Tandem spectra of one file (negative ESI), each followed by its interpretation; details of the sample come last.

{"title": 1, "selected_ion_mz": 579.2805, "peak_list": {"182.022": [100, "C8H6O5-•"], "183.030": [95, "C8H7O5-"], "579.281": [90, "precursor"], "181.014": [9, "C8H5O5-"], "165.019": [8, "C8H5O4-"], "137.024": [8, "C7H5O3-"], "153.019": [7, "C7H5O4-"], "141.020": [4, "C6H5O4-"], "111.008": 3, "139.003": 3, "121.030": 3, "161.024": 3, "165.991": 3, "83.014": 2}}
Annotation: Best ion formula, uncertain: C30H43O11-. CE 27.5.

{"title": 2, "selected_ion_mz": 577.2651, "peak_list": {"182.022": [100, "C8H6O5-•"], "183.030": [91, "C8H7O5-"], "577.265": [89, "precursor"], "181.014": [9, "C8H5O5-"], "165.019": [9, "C8H5O4-"], "137.024": [8, "C7H5O3-"], "80.965": 7, "153.019": [6, "C7H5O4-"], "61.988": 6, "141.019": [4, "C6H5O4-"], "165.991": 4, "111.009": 3, "139.004": 3, "184.033": 3}}
Annotation: Best ion formula, uncertain: C30H41O11-. CE 27.5.

{"title": 3, "selected_ion_mz": 578.3458, "peak_list": {"279.233": [100, "C18H31O2-"], "504.309": [74, "C25H47NO7P- loss of C3H6O2"], "59.014": [23, "C2H3O2-"], "78.959": [21, "O3P-"], "224.069": [9, "C7H15NO5P-"], "280.236": 5, "505.312": 5, "152.996": 3, "168.043": 3, "80.965": 2, "242.080": 2, "61.988": 1}}
Annotation: Tentatively the lipid LPC 18:2 (C26H50NO7P, [M+CH3COO]-). CE 27.5.

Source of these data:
Study organism: Pleuropterus multiflorus
Instrument: Q Exactive
Project: Reference metabolome of Pleuropterus multiflorus, several tissues, redundant spectra removed
